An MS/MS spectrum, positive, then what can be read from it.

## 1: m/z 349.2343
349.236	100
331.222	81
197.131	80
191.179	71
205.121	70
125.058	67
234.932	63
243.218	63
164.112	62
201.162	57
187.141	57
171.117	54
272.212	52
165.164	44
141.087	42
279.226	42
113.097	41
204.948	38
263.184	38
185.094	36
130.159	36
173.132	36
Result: Losses from the precursor: H2O to 331.222. By mass alone: 173.132 C13H17+, 165.164 C12H21+, 130.159 C8H20N+, 113.097 C7H13O+. Elutes at 11.0 min.

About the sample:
Organism or sample type: Homo sapiens
Acquired on: 6545 Q-TOF LC/MS
Sample metadata: dose: 5 uL injection; method: reversed-phase LC
Title: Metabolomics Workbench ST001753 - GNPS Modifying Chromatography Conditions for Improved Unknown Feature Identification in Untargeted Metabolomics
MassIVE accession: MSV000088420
